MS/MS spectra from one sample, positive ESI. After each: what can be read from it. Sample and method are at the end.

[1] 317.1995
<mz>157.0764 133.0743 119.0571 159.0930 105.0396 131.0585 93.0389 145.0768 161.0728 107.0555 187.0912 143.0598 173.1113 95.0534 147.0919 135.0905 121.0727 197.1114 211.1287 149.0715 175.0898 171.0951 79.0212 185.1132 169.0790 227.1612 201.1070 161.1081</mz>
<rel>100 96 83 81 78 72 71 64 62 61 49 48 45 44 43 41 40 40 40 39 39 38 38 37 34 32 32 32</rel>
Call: Low-mass fragments fit 143.0598 C9H7N2+. RT 0.1 min.

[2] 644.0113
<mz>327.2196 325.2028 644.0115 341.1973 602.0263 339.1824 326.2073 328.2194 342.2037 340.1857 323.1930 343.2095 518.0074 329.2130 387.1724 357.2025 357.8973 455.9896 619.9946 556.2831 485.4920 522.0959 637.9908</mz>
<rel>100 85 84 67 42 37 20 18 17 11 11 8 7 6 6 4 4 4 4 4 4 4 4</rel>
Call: Likely inorganic or metal-containing ion. This scan alone may not settle the call. RT 0.1 min.

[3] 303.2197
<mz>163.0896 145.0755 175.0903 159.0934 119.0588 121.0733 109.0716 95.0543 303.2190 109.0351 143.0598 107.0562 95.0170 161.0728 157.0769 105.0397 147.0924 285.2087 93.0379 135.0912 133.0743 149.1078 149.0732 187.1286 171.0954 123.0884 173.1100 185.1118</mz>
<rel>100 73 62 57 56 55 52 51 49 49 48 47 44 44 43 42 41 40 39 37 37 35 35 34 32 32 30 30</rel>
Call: Precursor loses H2O to 285.2087. Low-mass fragments fit 149.1078 C9H13N2+. RT 0.1 min.

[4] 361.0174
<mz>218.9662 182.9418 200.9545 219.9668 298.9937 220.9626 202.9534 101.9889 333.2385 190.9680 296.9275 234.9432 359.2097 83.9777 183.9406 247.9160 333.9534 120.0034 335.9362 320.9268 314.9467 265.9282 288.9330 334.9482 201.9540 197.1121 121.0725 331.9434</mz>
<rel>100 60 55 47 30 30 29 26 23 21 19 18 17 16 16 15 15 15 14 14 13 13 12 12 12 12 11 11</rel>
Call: Likely inorganic or metal-containing ion. RT 0.2 min.

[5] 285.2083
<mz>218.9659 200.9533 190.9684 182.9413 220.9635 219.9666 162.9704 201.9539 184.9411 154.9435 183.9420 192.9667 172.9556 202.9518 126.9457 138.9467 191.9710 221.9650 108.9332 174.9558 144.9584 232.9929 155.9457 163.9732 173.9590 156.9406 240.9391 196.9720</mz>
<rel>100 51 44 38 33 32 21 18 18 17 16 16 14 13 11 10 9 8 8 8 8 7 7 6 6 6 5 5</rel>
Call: Likely inorganic or metal-containing ion. RT 0.2 min.

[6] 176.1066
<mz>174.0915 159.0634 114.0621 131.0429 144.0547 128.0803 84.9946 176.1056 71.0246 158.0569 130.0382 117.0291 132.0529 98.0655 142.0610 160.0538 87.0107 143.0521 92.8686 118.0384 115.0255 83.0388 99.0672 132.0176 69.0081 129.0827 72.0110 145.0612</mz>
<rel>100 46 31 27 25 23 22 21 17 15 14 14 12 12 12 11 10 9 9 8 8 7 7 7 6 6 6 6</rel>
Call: Unassigned. RT 0.3 min.

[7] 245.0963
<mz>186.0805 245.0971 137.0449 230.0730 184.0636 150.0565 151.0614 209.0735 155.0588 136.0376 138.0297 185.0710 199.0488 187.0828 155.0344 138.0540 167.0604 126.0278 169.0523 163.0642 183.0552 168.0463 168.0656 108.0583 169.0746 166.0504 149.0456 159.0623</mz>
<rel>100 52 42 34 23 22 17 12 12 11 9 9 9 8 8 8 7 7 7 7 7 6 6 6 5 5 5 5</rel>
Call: Precursor loses 2 H2O to 209.0735. Low-mass fragments fit 168.0656 C8H10NO3+. RT 0.5 min.

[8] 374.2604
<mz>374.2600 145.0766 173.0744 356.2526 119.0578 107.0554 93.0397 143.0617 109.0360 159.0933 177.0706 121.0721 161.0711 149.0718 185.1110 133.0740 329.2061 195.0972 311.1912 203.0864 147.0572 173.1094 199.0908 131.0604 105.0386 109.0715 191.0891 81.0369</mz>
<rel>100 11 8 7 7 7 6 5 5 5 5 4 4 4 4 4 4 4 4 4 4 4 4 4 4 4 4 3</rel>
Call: Not annotated. RT 0.5 min.

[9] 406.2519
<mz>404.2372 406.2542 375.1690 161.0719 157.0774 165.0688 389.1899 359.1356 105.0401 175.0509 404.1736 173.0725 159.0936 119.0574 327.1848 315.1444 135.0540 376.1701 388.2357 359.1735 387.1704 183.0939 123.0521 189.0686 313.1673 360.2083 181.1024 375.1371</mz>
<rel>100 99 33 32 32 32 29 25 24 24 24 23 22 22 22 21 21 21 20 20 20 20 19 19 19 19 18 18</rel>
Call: Precursor loses C2H6O to 360.2083. RT 0.6 min.

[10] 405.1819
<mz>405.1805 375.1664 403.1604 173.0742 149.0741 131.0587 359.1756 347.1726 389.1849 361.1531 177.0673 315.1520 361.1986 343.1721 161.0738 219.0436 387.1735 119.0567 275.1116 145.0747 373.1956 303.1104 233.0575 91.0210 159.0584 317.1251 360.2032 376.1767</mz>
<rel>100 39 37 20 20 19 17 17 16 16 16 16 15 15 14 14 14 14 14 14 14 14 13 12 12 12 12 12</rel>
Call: Ion formula probably C24H25N2O4+. This scan alone may not settle the call. RT 0.6 min.

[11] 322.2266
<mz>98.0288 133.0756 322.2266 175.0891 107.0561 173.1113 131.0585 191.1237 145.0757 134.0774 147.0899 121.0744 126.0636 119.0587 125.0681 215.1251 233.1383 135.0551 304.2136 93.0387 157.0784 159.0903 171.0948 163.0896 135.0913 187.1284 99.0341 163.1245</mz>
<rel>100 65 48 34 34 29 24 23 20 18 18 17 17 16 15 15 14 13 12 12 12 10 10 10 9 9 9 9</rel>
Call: Low-mass fragments fit 135.0913 C8H11N2+, 133.0756 C8H9N2+. RT 0.7 min.

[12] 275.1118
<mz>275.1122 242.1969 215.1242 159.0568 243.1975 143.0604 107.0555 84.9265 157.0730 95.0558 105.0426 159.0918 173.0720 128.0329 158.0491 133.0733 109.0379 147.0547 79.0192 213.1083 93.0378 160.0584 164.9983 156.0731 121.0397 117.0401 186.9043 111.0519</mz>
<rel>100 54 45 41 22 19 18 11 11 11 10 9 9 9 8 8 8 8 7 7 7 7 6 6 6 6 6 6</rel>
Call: Unassigned. RT 0.7 min.

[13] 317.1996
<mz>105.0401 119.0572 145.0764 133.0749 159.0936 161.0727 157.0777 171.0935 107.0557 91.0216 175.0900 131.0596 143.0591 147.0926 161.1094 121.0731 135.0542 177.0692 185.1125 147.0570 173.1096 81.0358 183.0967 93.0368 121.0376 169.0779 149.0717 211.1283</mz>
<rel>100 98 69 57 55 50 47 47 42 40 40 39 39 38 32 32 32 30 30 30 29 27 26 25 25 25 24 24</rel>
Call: No confident match or formula. RT 0.7 min.

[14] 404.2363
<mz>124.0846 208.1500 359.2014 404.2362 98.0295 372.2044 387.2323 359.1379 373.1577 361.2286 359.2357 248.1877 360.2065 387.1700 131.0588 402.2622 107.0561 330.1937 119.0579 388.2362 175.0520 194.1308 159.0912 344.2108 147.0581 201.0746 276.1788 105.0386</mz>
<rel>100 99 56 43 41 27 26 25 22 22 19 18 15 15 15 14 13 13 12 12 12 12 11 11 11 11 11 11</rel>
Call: Precursor loses HNCO to 361.2286. RT 0.7 min.

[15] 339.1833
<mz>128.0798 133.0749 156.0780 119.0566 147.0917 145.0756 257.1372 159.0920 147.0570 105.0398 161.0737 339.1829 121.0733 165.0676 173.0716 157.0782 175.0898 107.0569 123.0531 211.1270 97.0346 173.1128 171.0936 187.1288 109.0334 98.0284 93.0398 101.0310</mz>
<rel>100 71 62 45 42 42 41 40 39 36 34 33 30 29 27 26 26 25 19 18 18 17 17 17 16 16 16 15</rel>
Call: No annotation. RT 0.8 min.

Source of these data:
Organism or sample type: Sarcophyton glaucum
Instrument: maXis
Preparation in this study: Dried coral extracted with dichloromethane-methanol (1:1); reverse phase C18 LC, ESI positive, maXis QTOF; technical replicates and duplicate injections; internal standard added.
Latitude and longitude as deposited: 7.31 N, 134.52 E
Strain: S. glaucum clade D
Setting: KB Channel
Method: C18 reverse phase, ESI positive, maXis
Material: soft coral crude extract
Extract: dichloromethane-methanol (1:1)
Title: Sarcophyton coral samples from Palau
Repository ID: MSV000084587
